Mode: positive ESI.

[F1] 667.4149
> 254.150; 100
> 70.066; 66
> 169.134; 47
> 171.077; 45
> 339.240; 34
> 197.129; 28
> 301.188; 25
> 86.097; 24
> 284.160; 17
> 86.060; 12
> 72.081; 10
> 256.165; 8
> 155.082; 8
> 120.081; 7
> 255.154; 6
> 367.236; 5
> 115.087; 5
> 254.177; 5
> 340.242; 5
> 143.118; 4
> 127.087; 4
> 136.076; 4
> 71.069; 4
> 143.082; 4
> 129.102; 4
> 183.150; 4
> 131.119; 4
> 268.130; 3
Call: Likely formula C31H54N8O8 ([M+H]+, ion C31H55N8O8+). A better scan would help confirm this. Confidence 0.74. RT 170 s.
Peaks: 70.066 C4H8N+; 72.081 C4H10N+; 86.060 C4H8NO+; 86.097 C5H12N+; 115.087 C5H11N2O+; 120.081 C8H10N+; 127.087 C6H11N2O+; 136.076 C8H10NO+; 143.118 C7H15N2O+; 155.082 C7H11N2O2+; 169.134 C9H17N2O+; 171.077 C7H11N2O3+; 197.129 C10H17N2O2+; 254.150 C12H20N3O3+; 256.165 C12H22N3O3+; 284.160 C13H22N3O4+

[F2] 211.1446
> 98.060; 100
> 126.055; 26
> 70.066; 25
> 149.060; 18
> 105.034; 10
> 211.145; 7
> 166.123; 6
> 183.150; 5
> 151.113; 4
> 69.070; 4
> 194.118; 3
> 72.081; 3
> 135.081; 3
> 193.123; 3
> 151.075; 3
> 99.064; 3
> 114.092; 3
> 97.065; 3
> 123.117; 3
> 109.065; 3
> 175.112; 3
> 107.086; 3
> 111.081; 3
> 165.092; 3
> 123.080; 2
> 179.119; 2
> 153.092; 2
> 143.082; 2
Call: Likely formula C11H18N2O2 ([M+H]+, ion C11H19N2O2+). Likely class: Carboxylic acids and derivatives. Confidence 0.86. RT 184 s.
Peaks: 70.066 C4H8N+; 98.060 C5H8NO+; 105.034 C7H5O+; 126.055 C6H8NO2+ loss of C5H11N; 151.113 C10H15O+ loss of CH4N2O; 166.123 C10H16NO+ loss of CH3NO; 183.150 C10H19N2O+ loss of CO; 211.145 C11H19N2O2+ precursor

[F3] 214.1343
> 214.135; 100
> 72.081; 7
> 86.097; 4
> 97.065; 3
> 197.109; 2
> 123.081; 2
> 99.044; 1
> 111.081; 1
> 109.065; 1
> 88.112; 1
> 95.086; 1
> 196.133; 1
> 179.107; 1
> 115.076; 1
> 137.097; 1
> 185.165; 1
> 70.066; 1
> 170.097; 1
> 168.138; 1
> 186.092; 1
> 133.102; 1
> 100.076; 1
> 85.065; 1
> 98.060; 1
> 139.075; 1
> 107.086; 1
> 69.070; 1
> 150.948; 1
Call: Best ion formula, uncertain: C13H16N3+. A better scan would help confirm this. RT 182 s.

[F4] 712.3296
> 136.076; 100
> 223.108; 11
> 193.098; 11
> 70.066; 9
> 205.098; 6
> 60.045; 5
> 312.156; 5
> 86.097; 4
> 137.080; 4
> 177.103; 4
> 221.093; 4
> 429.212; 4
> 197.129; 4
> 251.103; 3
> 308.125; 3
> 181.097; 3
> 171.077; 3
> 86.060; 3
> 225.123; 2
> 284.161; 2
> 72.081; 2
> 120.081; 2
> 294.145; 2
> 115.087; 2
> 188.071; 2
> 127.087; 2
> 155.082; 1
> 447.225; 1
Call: Likely formula C34H45N7O10 ([M+H]+, ion C34H46N7O10+). Confidence 0.85. RT 167 s.
Possible structures for C34H45N7O10 [M+H]+ (probability): CC(C)CC(NC(=O)C1CCC(=O)N1)C(=O)NC(CO)C(=O)NC(Cc1ccc(O)cc1)C(=O)NCC(=O)NC(Cc1ccc(O)cc1)C(N)=O (in silico) (0.11); CCC(C)C(NC(=O)C1CCC(=O)N1)C(=O)NC(CO)C(=O)NC(Cc1ccc(O)cc1)C(=O)NCC(=O)NC(Cc1ccc(O)cc1)C(N)=O (in silico) (0.03); other (0.86)
Peaks: 60.045 C2H6NO+; 70.066 C4H8N+; 86.097 C5H12N+; 136.076 C8H10NO+; 177.103 C10H13N2O+; 193.098 C10H13N2O2+; 205.098 C11H13N2O2+; 223.108 C11H15N2O3+

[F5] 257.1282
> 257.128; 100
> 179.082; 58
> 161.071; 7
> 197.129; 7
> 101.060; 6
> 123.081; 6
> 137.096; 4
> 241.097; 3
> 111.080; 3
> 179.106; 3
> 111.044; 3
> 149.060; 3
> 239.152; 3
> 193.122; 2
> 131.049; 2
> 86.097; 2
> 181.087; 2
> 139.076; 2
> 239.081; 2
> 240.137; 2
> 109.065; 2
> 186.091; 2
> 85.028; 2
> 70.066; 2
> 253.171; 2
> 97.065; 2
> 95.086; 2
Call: Best ion formula, uncertain: C15H17N2O2+. Confidence 0.78. RT 183 s.
Peaks: 101.060 C5H9O2+; 111.044 C6H7O2+; 111.080 C7H11O+; 123.081 C8H11O+; 137.096 C9H13O+; 149.060 C9H9O2+; 161.071 C9H9N2O+ loss of C6H8O; 179.082 C9H11N2O2+ loss of C6H6; 179.106 C11H15O2+ loss of C4H2N2; 241.097 C14H13N2O2+ loss of CH4; 257.128 C15H17N2O2+ precursor

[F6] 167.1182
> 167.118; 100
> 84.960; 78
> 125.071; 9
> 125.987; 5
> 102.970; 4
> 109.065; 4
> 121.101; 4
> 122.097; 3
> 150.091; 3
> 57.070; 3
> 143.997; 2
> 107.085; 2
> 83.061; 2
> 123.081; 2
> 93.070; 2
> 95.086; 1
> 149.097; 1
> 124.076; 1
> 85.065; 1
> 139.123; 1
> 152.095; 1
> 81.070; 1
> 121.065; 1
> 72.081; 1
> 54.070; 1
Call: The ion is C9H15N2O+. RT 168 s.

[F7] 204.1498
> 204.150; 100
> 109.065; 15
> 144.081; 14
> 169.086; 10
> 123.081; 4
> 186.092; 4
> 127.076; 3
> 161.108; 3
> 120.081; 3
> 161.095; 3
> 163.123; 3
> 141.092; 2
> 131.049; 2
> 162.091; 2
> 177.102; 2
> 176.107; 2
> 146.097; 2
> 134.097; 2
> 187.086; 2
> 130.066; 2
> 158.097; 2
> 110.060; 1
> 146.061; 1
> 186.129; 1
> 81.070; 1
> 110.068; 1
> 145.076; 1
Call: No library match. No confident formula. By mass alone: 163.123 C10H15N2+, 161.108 C10H13N2+, 158.097 C11H12N+, 146.097 C10H12N+, 145.076 C9H9N2+, 144.081 C10H10N+, 134.097 C9H12N+, 130.066 C9H8N+, 120.081 C8H10N+, 81.070 C6H9+. RT 182 s.

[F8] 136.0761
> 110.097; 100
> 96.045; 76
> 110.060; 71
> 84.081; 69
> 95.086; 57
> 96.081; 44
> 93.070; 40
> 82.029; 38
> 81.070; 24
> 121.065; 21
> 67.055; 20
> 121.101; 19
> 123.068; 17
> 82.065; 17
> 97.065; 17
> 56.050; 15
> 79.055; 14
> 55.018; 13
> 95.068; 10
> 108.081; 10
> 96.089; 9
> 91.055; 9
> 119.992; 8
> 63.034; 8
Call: Best ion formula, uncertain: C8H10NO+. Confidence 0.55. RT 174 s.
Peaks: 55.018 C3H3O+ loss of C5H7N; 56.050 C3H6N+ loss of C5H4O; 67.055 C5H7+ loss of C3H3NO; 79.055 C6H7+ loss of C2H3NO; 81.070 C6H9+ loss of C2HNO; 82.029 C4H4NO+ loss of C4H6; 82.065 C5H8N+ loss of C3H2O; 91.055 C7H7+ loss of CH3NO; 93.070 C7H9+ loss of HNCO; 96.045 C5H6NO+ loss of C3H4; 97.065 C6H9O+ loss of C2HN; 108.081 C7H10N+ loss of CO; 110.060 C6H8NO+ loss of C2H2; 123.068 C7H9NO+•

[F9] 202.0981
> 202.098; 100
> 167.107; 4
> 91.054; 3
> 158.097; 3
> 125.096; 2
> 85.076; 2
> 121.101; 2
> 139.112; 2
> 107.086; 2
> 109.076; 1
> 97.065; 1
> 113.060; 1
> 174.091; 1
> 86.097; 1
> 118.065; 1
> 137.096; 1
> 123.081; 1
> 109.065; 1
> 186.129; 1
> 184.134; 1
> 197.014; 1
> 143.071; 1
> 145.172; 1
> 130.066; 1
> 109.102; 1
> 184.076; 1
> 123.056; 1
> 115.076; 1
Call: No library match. No confident formula. By mass alone: 158.097 C11H12N+, 139.112 C9H15O+, 130.066 C9H8N+, 125.096 C8H13O+, 121.101 C9H13+, 118.065 C8H8N+, 109.102 C8H13+, 109.076 C6H9N2+, 107.086 C8H11+, 97.065 C6H9O+, 91.054 C7H7+, 86.097 C5H12N+. RT 170 s.

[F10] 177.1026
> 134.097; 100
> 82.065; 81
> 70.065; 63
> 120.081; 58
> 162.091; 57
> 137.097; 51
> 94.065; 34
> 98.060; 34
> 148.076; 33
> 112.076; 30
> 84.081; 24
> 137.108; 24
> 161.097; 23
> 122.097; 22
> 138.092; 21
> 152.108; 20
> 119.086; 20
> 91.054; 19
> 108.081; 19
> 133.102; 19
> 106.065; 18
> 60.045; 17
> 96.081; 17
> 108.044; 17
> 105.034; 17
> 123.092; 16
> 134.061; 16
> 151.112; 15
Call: Best ion formula, uncertain: C10H13N2O+. Confidence 0.67. RT 171 s.
Possible structures for C10H14N2O2 [M+H-H2O]+ (probability): O=C1C2CCCN2C(=O)C2CCCN12 (0.14); other (0.86)
Peaks: 60.045 C2H6NO+; 70.065 C4H8N+; 82.065 C5H8N+ loss of C5H5NO; 84.081 C5H10N+ loss of C5H3NO; 91.054 C7H7+ loss of C3H6N2O; 94.065 C6H8N+ loss of C4H5NO; 96.081 C6H10N+ loss of C4H3NO; 98.060 C5H8NO+ loss of C5H5N; 105.034 C7H5O+ loss of C3H8N2; 106.065 C7H8N+ loss of C3H5NO; 108.044 C6H6NO+ loss of C4H7N; 108.081 C7H10N+ loss of C3H3NO; 112.076 C6H10NO+ loss of C4H3N; 119.086 C9H11+ loss of CH2N2O; 120.081 C8H10N+ loss of C2H3NO; 122.097 C8H12N+ loss of C2HNO; 123.092 C7H11N2+ loss of C3H2O; 134.061 C8H8NO+ loss of C2H5N; 134.097 C9H12N+ loss of HNCO; 137.097 C9H13O+ loss of CN2; 138.092 C8H12NO+ loss of C2HN; 148.076 C9H10NO+ loss of CH3N

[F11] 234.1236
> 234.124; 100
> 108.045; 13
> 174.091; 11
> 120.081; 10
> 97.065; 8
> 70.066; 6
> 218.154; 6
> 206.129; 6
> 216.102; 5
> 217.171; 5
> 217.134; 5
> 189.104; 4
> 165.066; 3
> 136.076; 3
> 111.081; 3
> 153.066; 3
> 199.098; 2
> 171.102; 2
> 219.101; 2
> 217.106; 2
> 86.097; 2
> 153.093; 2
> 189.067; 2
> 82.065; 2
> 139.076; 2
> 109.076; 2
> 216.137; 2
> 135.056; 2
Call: Best ion formula, uncertain: C12H16N3O2+. Confidence 0.80. RT 166 s.
Peaks: 70.066 C4H8N+; 82.065 C5H8N+; 86.097 C5H12N+; 97.065 C6H9O+; 108.045 C6H6NO+; 109.076 C6H9N2+; 111.081 C7H11O+; 120.081 C8H10N+; 135.056 C7H7N2O+ loss of C5H9NO; 136.076 C8H10NO+ loss of C4H6N2O; 139.076 C8H11O2+ loss of C4H5N3; 153.066 C7H9N2O2+ loss of C5H7N; 165.066 C8H9N2O2+ loss of C4H7N; 174.091 C11H12NO+ loss of CH4N2O; 189.067 C10H9N2O2+ loss of C2H7N; 189.104 C11H13N2O+ loss of CH3NO; 206.129 C11H16N3O+ loss of CO; 219.101 C11H13N3O2+•; 234.124 C12H16N3O2+ precursor

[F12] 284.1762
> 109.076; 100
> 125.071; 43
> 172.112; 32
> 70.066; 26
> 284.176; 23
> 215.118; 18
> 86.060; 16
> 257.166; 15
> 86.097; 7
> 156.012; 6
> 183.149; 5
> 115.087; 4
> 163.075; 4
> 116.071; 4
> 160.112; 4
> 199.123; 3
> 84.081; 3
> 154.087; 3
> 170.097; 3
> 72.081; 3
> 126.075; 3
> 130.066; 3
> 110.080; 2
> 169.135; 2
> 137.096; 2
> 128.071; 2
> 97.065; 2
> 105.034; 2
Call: Best ion formula, uncertain: C17H22N3O+. This ion alone may not settle the call. Confidence 0.60. RT 166 s.
Peaks: 70.066 C4H8N+; 86.060 C4H8NO+; 86.097 C5H12N+; 109.076 C6H9N2+; 115.087 C5H11N2O+; 125.071 C6H9N2O+; 172.112 C12H14N+; 215.118 C13H15N2O+ loss of C4H7N; 257.166 C16H21N2O+ loss of HCN; 284.176 C17H22N3O+ precursor

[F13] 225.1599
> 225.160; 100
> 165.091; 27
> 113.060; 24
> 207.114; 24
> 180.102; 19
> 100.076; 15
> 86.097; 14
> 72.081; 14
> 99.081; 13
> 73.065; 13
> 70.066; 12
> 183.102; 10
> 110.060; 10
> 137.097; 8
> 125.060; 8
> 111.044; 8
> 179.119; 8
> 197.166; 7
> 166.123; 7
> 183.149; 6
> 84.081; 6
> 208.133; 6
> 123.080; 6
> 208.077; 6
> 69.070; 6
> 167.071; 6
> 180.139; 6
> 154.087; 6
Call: Likely formula C12H20N2O2 ([M+H]+, ion C12H21N2O2+). Confidence 0.84. RT 170 s.
Peaks: 69.070 C5H9+; 70.066 C4H8N+; 72.081 C4H10N+; 73.065 C4H9O+; 84.081 C5H10N+; 86.097 C5H12N+; 99.081 C6H11O+; 100.076 C5H10NO+; 110.060 C6H8NO+; 111.044 C6H7O2+; 113.060 C6H9O2+; 123.080 C8H11O+; 125.060 C7H9O2+; 137.097 C9H13O+ loss of C3H8N2O; 154.087 C8H12NO2+ loss of C4H9N; 165.091 C10H13O2+ loss of C2H8N2; 166.123 C10H16NO+ loss of C2H5NO; 179.119 C10H15N2O+ loss of C2H6O; 180.102 C10H14NO2+ loss of C2H7N; 180.139 C11H18NO+ loss of CH3NO; 183.149 C10H19N2O+ loss of C2H2O; 197.166 C11H21N2O+ loss of CO; 208.133 C12H18NO2+ loss of NH3; 225.160 C12H21N2O2+ precursor

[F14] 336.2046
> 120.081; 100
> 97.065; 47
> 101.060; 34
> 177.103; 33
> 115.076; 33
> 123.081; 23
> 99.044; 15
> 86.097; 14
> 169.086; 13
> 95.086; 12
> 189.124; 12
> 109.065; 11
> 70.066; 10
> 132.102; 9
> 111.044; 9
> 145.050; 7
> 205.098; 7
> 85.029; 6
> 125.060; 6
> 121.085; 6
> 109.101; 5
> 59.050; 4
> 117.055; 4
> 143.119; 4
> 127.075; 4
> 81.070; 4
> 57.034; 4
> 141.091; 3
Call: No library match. No confident formula. By mass alone: 132.102 C6H14NO2+, 125.060 C7H9O2+, 123.081 C8H11O+, 120.081 C8H10N+, 115.076 C6H11O2+, 111.044 C6H7O2+, 109.065 C7H9O+, 101.060 C5H9O2+, 99.044 C5H7O2+, 97.065 C6H9O+, 95.086 C7H11+, 86.097 C5H12N+, 85.029 C4H5O2+, 70.066 C4H8N+. RT 167 s.

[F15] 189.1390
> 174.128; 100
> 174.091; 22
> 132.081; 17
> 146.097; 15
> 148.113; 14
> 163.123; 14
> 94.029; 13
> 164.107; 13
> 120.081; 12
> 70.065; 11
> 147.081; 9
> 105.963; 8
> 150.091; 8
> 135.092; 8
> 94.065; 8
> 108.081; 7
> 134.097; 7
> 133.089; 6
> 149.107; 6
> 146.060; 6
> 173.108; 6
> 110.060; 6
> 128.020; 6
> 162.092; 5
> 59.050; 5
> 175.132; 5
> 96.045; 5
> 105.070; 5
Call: Best ion formula, uncertain: C12H17N2+. RT 167 s.

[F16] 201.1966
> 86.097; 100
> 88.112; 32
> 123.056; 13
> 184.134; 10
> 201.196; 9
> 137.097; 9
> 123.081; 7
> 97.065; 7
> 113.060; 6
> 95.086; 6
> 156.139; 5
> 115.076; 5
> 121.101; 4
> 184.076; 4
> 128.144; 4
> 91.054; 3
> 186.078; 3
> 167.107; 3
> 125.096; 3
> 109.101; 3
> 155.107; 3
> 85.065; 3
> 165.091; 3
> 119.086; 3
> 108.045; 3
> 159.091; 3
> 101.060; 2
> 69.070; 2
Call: Best ion formula, uncertain: C11H25N2O+. This spectrum alone may not be enough to confirm it. Confidence 0.80. RT 176 s.
Peaks: 86.097 C5H12N+; 88.112 C5H14N+; 95.086 C7H11+; 97.065 C6H9O+; 156.139 C9H18NO+ loss of C2H7N; 201.196 C11H25N2O+ precursor

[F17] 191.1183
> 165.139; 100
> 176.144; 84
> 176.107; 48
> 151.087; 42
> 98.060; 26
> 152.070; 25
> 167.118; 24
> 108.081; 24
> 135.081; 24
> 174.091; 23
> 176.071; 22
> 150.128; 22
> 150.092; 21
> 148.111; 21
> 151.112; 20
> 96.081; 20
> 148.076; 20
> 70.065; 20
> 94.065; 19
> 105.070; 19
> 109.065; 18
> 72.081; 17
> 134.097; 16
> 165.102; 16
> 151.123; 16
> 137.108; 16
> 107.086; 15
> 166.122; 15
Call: Best ion formula, uncertain: C11H15N2O+. Confidence 0.88. RT 173 s.
Peaks: 70.065 C4H8N+; 72.081 C4H10N+; 94.065 C6H8N+ loss of C5H7NO; 96.081 C6H10N+ loss of C5H5NO; 98.060 C5H8NO+ loss of C6H7N; 105.070 C8H9+ loss of C3H6N2O; 107.086 C8H11+ loss of C3H4N2O; 108.081 C7H10N+ loss of C4H5NO; 109.065 C7H9O+ loss of C4H6N2; 134.097 C9H12N+ loss of C2H3NO; 135.081 C9H11O+ loss of C2H4N2; 137.108 C8H13N2+ loss of C3H2O; 148.076 C9H10NO+ loss of C2H5N; 148.111 C10H14N+ loss of HNCO; 150.092 C9H12NO+ loss of C2H3N; 151.087 C8H11N2O+ loss of C3H4; 151.112 C10H15O+ loss of CN2; 165.102 C9H13N2O+ loss of C2H2; 174.091 C11H12NO+ loss of NH3

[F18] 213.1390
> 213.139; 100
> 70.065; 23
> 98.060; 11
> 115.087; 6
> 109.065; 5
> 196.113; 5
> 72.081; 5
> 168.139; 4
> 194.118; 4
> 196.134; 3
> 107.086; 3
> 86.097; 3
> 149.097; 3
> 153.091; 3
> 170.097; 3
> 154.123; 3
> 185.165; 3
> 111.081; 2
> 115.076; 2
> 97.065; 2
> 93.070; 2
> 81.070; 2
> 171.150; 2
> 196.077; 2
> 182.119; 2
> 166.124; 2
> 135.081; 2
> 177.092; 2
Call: The ion is C14H17N2+. A better scan would help confirm this. RT 172 s.

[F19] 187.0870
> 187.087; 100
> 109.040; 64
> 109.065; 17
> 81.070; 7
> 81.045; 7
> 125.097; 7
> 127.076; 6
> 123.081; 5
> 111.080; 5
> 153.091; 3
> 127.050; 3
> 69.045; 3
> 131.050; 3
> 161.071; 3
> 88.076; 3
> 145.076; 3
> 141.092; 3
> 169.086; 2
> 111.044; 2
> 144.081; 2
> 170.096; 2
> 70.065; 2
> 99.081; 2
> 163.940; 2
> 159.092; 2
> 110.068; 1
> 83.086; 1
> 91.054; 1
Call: Likely formula C11H10N2O ([M+H]+, ion C11H11N2O+). Confidence 0.76. RT 169 s.
Peaks: 69.045 C3H5N2+; 81.045 C4H5N2+; 109.040 C5H5N2O+ loss of C6H6; 109.065 C7H9O+ loss of C4H2N2; 131.050 C9H7O+ loss of C2H4N2; 145.076 C9H9N2+ loss of C2H2O; 161.071 C9H9N2O+ loss of C2H2; 187.087 C11H11N2O+ precursor

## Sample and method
Organism: Homo sapiens
MS platform: Q Exactive
Study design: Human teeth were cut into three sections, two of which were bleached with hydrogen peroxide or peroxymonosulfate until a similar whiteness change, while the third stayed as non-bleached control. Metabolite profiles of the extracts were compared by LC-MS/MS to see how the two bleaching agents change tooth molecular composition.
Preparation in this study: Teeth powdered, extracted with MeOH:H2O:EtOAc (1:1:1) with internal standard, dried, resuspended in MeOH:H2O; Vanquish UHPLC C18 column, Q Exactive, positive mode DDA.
Treatment: hydrogen peroxide bleaching
Material: tooth crown (enamel and dentin)
Method: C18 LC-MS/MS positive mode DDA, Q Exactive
Data set: phase 3 300 human teeth samples
